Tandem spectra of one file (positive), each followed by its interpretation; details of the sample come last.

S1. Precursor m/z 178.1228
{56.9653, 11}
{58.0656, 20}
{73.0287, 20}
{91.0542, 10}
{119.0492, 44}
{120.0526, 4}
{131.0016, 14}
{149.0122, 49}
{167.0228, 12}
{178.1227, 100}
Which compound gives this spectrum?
Ion formula C11H16NO+; adduct and structure open. A better scan would help confirm this. Retention time: 0.5 min.

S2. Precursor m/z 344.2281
{85.0286, 17} "C4H5O2+"
{89.0598, 100} "C4H9O2+ (piece *CCOCCO)"
{127.0390, 12} "C6H7O3+"
{133.0860, 62} "C6H13O3+ (piece *CCOCCOCCO)"
{174.0450, 10}
{177.1122, 14} "C8H17O4+ (piece *CCOCCOCCOCCO)"
{183.0501, 13} "C5H11O7+"
{234.0662, 14}
{264.0765, 19}
{327.2012, 31} "C14H31O8+ (NH3 lost)"
Best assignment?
Likely heptaethylene glycol, OCCOCCOCCOCCOCCOCCOCCO (C14H30O8, [M+NH4]+). Class: Organooxygen compounds. Retention time: 0.2 min.
Candidates for C14H30O8 [M+NH4]+, with the chance of each: heptaethylene glycol, OCCOCCOCCOCCOCCOCCOCCO, p=88%; something else, p=12%

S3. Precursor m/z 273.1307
{115.0367, 55} "C3H8NaO3+"
{181.0836, 8} "C8H14NaO3+ (C3H8O3 lost)"
{273.1307, 100} "C11H22NaO6+ (precursor)"
Identity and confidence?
Ion C11H22NaO6+, likely [M+Na]+ of C11H22O6; structure open. Retention time: 0.7 min.

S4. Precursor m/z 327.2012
{89.0598, 100} "C4H9O2+"
{133.0860, 53} "C6H13O3+"
{177.1123, 11} "C8H17O4+"
{283.1748, 9} "C12H27O7+ (C2H4O lost)"
{327.2010, 6} "C14H31O8+ (precursor)"
Best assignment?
Tentatively heptaethylene glycol, OCCOCCOCCOCCOCCOCCOCCO (C14H30O8, [M+H]+). Class: Organooxygen compounds. Retention time: 0.7 min.
Candidates for C14H30O8 [M+H]+, with the chance of each: heptaethylene glycol, OCCOCCOCCOCCOCCOCCOCCO, p=59%; something else, p=41%

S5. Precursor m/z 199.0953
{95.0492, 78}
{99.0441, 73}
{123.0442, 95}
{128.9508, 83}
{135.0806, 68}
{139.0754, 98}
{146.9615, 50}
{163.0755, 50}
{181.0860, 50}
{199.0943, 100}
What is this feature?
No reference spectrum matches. No confident formula. Losses from the precursor: H2O to 181.0860, 2 H2O to 163.0755, C2H4O2 to 139.0754, CH2O2 + H2O to 135.0806. Retention time: 0.8 min.

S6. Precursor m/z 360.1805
{105.0336, 37} "C7H5O+"
{140.0682, 11}
{149.0597, 15} "C9H9O2+"
{163.0755, 100} "C10H11O2+"
{164.0790, 11}
What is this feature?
Tentatively Di(propylene glycol) dibenzoate, CC(COCC(C)OC(=O)c1ccccc1)OC(=O)c1ccccc1 (C20H22O5, [M+NH4]+). Class: Benzene and substituted derivatives. Retention time: 0.8 min.
Candidates for C20H22O5 [M+NH4]+, with the chance of each: Di(propylene glycol) dibenzoate, CC(COCC(C)OC(=O)c1ccccc1)OC(=O)c1ccccc1, p=61%; 2-(2-benzoyloxypropoxy)propyl benzoate, CC(COC(=O)c1ccccc1)OCC(C)OC(=O)c1ccccc1, p=14%; 2-(1-benzoyloxypropan-2-yloxy)propyl benzoate, CC(COC(=O)c1ccccc1)OC(C)COC(=O)c1ccccc1, p=6%; 3-(3-benzoyloxypropoxy)propyl benzoate, O=C(OCCCOCCCOC(=O)c1ccccc1)c1ccccc1, p=4%; something else, p=15%

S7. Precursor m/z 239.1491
{89.0598, 100} "C4H9O2+"
{105.0336, 6} "C7H5O+"
{133.0860, 43} "C6H13O3+"
{151.0966, 4} "C6H15O4+ (C4H8O2 lost)"
{163.0755, 5}
{177.1122, 5} "C8H17O4+ (C2H6O2 lost)"
{177.9925, 4}
{179.0681, 5}
{195.1228, 21} "C8H19O5+ (C2H4O lost)"
{239.1490, 7} "C10H23O6+ (precursor)"
Best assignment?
Tentatively pentaethylene glycol, OCCOCCOCCOCCOCCO (C10H22O6, [M+H]+). Retention time: 0.6 min.
Candidates for C10H22O6 [M+H]+, with the chance of each: pentaethylene glycol, OCCOCCOCCOCCOCCO, p=57%; something else, p=43%

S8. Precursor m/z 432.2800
{87.0441, 5} "C4H7O2+"
{89.0598, 100} "C4H9O2+ (piece *CCOCCO)"
{133.0859, 66} "C6H13O3+ (piece *CCOCCOCCO)"
{140.0681, 14}
{177.1124, 15} "C8H17O4+ (piece *CCOCCOCCOCCO)"
{415.2542, 15} "C18H39O10+ (NH3 lost)"
What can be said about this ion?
Likely Nonaethylene glycol, OCCOCCOCCOCCOCCOCCOCCOCCOCCO (C18H38O10, [M+NH4]+). Retention time: 0.8 min.
Candidates for C18H38O10 [M+NH4]+, with the chance of each: Nonaethylene glycol, OCCOCCOCCOCCOCCOCCOCCOCCOCCO, p=87%; something else, p=13%

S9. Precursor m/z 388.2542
{87.0442, 4} "C4H7O2+"
{89.0598, 100} "C4H9O2+ (piece *CCOCCO)"
{90.0632, 4}
{133.0860, 60} "C6H13O3+ (piece *CCOCCOCCO)"
{134.0892, 4}
{140.0682, 12}
{177.1123, 17} "C8H17O4+ (piece *CCOCCOCCOCCO)"
{371.2274, 18} "C16H35O9+ (NH3 lost)"
{372.2316, 4}
What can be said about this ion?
Likely Octaethylene glycol, OCCOCCOCCOCCOCCOCCOCCOCCO (C16H34O9, [M+NH4]+). Class: Organooxygen compounds. Retention time: 0.4 min.
Candidates for C16H34O9 [M+NH4]+, with the chance of each: Octaethylene glycol, OCCOCCOCCOCCOCCOCCOCCOCCO, p=89%; something else, p=11%

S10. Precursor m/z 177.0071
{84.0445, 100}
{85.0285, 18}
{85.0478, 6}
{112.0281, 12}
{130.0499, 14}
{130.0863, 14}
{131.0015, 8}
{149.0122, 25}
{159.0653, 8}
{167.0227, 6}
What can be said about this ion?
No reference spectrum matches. Ranked ion formulas (unconfirmed): C5H6ClN2O3+ (score 0.10, explains 50%). Losses from the precursor: CO to 149.0122. By mass alone: 85.0285 C4H5O2+, 84.0445 C4H6NO+. Retention time: 0.4 min.

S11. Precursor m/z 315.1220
{105.0337, 15} "C7H5O+ benzoyl"
{149.0600, 100} "C9H9O2+ (piece *CCOC(=O)c1ccccc1)"
{150.0633, 10}
What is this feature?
Likely Diethylene glycol dibenzoate, O=C(OCCOCCOC(=O)c1ccccc1)c1ccccc1 (C18H18O5, [M+H]+). Retention time: 0.2 min.
Candidates for C18H18O5 [M+H]+, with the chance of each: Diethylene glycol dibenzoate, O=C(OCCOCCOC(=O)c1ccccc1)c1ccccc1, p=84%; something else, p=16%

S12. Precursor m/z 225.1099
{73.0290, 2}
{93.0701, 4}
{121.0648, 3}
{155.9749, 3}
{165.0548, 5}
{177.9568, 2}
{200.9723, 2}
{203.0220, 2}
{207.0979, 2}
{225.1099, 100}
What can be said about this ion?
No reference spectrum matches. No confident formula. By mass alone: 73.0290 C3H5O2+. Retention time: 0.8 min.

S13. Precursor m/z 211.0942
{87.0442, 19} "C4H7O2+"
{97.0649, 100} "C6H9O+"
{98.0682, 8}
{105.0336, 24} "C7H5O+"
{114.0663, 7}
{126.0550, 21}
{149.0599, 42}
{150.0634, 5}
{167.0703, 5}
{211.0936, 46} "C9H16NaO4+ (precursor)"
Identity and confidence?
Ion C9H16NaO4+, likely [M+Na]+ of C9H16O4; structure open. Another ion of the same compound would help confirm this. Retention time: 0.4 min.

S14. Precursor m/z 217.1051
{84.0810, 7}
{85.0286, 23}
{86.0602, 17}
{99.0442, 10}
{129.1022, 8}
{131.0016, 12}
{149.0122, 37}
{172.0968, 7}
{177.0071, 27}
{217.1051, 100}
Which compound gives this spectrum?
Ion formula probably C9H14N4NaO+. A better scan would help confirm this. Retention time: 0.5 min.

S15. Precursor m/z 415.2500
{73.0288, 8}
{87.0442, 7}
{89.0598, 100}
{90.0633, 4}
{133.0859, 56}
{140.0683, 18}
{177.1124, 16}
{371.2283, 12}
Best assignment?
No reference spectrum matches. No confident formula. By mass alone: 89.0598 C4H9O2+, 87.0442 C4H7O2+, 73.0288 C3H5O2+. Retention time: 0.8 min.

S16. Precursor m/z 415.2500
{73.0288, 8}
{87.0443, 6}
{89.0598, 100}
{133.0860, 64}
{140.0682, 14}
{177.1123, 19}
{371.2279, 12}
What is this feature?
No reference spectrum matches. No confident formula. By mass alone: 89.0598 C4H9O2+, 87.0443 C4H7O2+, 73.0288 C3H5O2+. Retention time: 0.6 min.

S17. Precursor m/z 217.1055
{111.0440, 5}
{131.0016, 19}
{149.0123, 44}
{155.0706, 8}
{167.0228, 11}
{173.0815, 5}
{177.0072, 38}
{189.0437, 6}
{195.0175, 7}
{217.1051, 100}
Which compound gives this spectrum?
Ion formula probably C9H14N4NaO+. A better scan would help confirm this. Some main peaks are unassigned, so the spectrum may be mixed. Retention time: 0.8 min.

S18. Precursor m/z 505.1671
{89.0599, 5} "C4H9O2+"
{140.0684, 17}
{175.0367, 23} "C8H8NaO3+"
{185.0423, 4} "C6H10NaO5+"
{216.2514, 3}
{344.4040, 3}
{428.2536, 3}
{505.1680, 100} "C23H30NaO11+ (precursor)"
What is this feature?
Ion formula probably C23H30NaO11+. A better scan would help confirm this. Retention time: 0.9 min.

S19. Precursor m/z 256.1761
{89.0598, 100} "C4H9O2+ (piece *CCOCCO)"
{133.0860, 60} "C6H13O3+ (piece *CCOCCOCCO)"
{140.0683, 18}
{151.0966, 5} "C6H15O4+ (piece *OCCOCCOCCO)"
{177.1125, 10} "C8H17O4+ (piece *CCOCCOCCOCCO)"
{195.1228, 5} "C8H19O5+ (piece *OCCOCCOCCOCCO)"
{215.0583, 5}
{237.1604, 7}
{239.1490, 61} "C10H23O6+ (NH3 lost)"
{240.1526, 8}
Identity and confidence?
Likely pentaethylene glycol, OCCOCCOCCOCCOCCO (C10H22O6, [M+NH4]+). Class: Organooxygen compounds. Retention time: 0.7 min.
Candidates for C10H22O6 [M+NH4]+, with the chance of each: pentaethylene glycol, OCCOCCOCCOCCOCCO, p=89%; something else, p=11%

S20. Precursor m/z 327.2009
{89.0598, 100} "C4H9O2+"
{133.0859, 54} "C6H13O3+"
{177.1122, 11} "C8H17O4+"
{283.1747, 9} "C12H27O7+ (C2H4O lost)"
{327.2008, 5} "C14H31O8+ (precursor)"
Annotation?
Tentatively heptaethylene glycol, OCCOCCOCCOCCOCCOCCOCCO (C14H30O8, [M+H]+). Class: Organooxygen compounds. Retention time: 0.6 min.
Candidates for C14H30O8 [M+H]+, with the chance of each: heptaethylene glycol, OCCOCCOCCOCCOCCOCCOCCO, p=58%; something else, p=42%

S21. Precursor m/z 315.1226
{105.0336, 16} "C7H5O+ benzoyl"
{149.0599, 100} "C9H9O2+ (piece *CCOC(=O)c1ccccc1)"
{150.0632, 9}
What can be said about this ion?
Likely Diethylene glycol dibenzoate, O=C(OCCOCCOC(=O)c1ccccc1)c1ccccc1 (C18H18O5, [M+H]+). Retention time: 0.7 min.
Candidates for C18H18O5 [M+H]+, with the chance of each: Diethylene glycol dibenzoate, O=C(OCCOCCOC(=O)c1ccccc1)c1ccccc1, p=84%; something else, p=16%

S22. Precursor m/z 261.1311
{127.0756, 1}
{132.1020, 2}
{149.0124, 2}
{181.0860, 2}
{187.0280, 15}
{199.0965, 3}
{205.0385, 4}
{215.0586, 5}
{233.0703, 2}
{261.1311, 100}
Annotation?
Ion formula C10H22NaO6+; adduct and structure open. Another ion of the same compound would help confirm this. Retention time: 0.7 min.

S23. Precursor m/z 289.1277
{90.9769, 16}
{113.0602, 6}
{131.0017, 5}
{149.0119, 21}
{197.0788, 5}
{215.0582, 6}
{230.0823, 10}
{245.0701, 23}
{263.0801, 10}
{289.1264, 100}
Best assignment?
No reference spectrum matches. No confident formula. By mass alone: 113.0602 C6H9O2+. Retention time: 0.7 min.

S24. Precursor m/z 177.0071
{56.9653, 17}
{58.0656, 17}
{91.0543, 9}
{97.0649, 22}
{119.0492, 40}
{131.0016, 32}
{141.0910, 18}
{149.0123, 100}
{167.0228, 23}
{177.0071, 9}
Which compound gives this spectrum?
Probably not a sample metabolite as such: calcium adduct ion, CaC4H9O5+. Retention time: 0.8 min.

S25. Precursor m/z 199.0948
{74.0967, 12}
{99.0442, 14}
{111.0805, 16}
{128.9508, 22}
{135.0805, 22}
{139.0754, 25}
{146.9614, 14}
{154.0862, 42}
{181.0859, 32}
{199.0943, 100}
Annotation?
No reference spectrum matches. No confident formula. Retention time: 0.6 min.

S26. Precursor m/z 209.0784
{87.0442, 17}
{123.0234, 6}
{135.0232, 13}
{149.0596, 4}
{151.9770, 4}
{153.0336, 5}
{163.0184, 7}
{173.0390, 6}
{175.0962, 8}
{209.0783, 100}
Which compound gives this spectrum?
Ion formula probably C9H14NaO4+. Retention time: 0.9 min.

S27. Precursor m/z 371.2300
{73.0288, 5} "C3H5O2+"
{87.0443, 4} "C4H7O2+"
{89.0599, 100} "C4H9O2+"
{133.0860, 59} "C6H13O3+"
{177.1123, 14} "C8H17O4+"
{327.2013, 12} "C14H31O8+ (C2H4O lost)"
Which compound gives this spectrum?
Tentatively Octaethylene glycol, OCCOCCOCCOCCOCCOCCOCCOCCO (C16H34O9, [M+H]+). Retention time: 0.2 min.
Candidates for C16H34O9 [M+H]+, with the chance of each: Octaethylene glycol, OCCOCCOCCOCCOCCOCCOCCOCCO, p=66%; something else, p=34%

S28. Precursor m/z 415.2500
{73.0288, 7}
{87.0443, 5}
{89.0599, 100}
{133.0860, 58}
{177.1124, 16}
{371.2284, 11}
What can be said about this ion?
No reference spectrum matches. Ranked ion formulas (unconfirmed): C25H35O5+ (score 0.18, explains 81%). By mass alone: 89.0599 C4H9O2+, 87.0443 C4H7O2+, 73.0288 C3H5O2+. Retention time: 0.1 min.

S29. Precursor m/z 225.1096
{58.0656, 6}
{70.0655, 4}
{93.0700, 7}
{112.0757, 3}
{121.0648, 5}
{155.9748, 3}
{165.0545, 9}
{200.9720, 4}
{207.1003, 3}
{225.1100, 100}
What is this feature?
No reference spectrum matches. No confident formula. Losses from the precursor: H2O to 207.1003. By mass alone: 70.0655 C4H8N+, 58.0656 C3H8N+. Retention time: 0.7 min.

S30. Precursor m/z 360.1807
{85.0284, 5} "C4H5O2+"
{105.0334, 28} "C7H5O+"
{140.0685, 17}
{149.0598, 11} "C9H9O2+"
{163.0755, 100} "C10H11O2+"
{164.0788, 11}
{197.1290, 9}
{269.0467, 9}
{287.0535, 4}
Which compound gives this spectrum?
Ion formula C20H26NO5+; adduct and structure open. A better scan would help confirm this. Retention time: 0.6 min.

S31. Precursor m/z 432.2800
{87.0442, 7} "C4H7O2+"
{89.0598, 100} "C4H9O2+ (piece *CCOCCO)"
{133.0860, 62} "C6H13O3+ (piece *CCOCCOCCO)"
{134.0894, 5}
{140.0683, 28}
{177.1124, 17} "C8H17O4+ (piece *CCOCCOCCOCCO)"
{415.2547, 12} "C18H39O10+ (NH3 lost)"
Annotation?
Likely Nonaethylene glycol, OCCOCCOCCOCCOCCOCCOCCOCCOCCO (C18H38O10, [M+NH4]+). Class: Organooxygen compounds. Retention time: 0.7 min.
Candidates for C18H38O10 [M+NH4]+, with the chance of each: Nonaethylene glycol, OCCOCCOCCOCCOCCOCCOCCOCCOCCO, p=86%; something else, p=14%

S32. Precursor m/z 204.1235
{60.0449, 27}
{84.0447, 42}
{97.0648, 23} "C6H9O+"
{109.0650, 47} "C7H9O+ (C2H9NO3 lost)"
{121.0649, 29} "C8H9O+ (CH9NO3 lost)"
{126.0550, 100}
{127.0752, 26} "C7H11O2+ (C2H7NO2 lost)"
{138.0551, 52}
{144.0654, 34}
{163.0181, 36}
Which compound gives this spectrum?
Ion formula probably C9H18NO4+. Retention time: 0.7 min.

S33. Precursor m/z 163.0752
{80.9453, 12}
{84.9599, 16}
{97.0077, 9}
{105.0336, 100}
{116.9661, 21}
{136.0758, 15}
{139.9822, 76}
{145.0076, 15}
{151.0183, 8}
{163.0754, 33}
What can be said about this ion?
Ion formula C10H11O2+; adduct and structure open. Some main peaks are unassigned, so the spectrum may be mixed. Retention time: 0.9 min.

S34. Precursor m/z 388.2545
{89.0598, 100} "C4H9O2+ (piece *CCOCCO)"
{90.0631, 4}
{133.0860, 61} "C6H13O3+ (piece *CCOCCOCCO)"
{134.0891, 4}
{177.1123, 16} "C8H17O4+ (piece *CCOCCOCCOCCO)"
{371.2278, 21} "C16H35O9+ (NH3 lost)"
{372.2297, 5}
Best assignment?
Likely Octaethylene glycol, OCCOCCOCCOCCOCCOCCOCCOCCO (C16H34O9, [M+NH4]+). Class: Organooxygen compounds. Retention time: 0.8 min.
Candidates for C16H34O9 [M+NH4]+, with the chance of each: Octaethylene glycol, OCCOCCOCCOCCOCCOCCOCCOCCO, p=90%; something else, p=10%

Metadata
Organism: Homo sapiens
Instrument: Q Exactive
Material: feces
Extract: ethanol-water (9:1)
Time: day 6
Method: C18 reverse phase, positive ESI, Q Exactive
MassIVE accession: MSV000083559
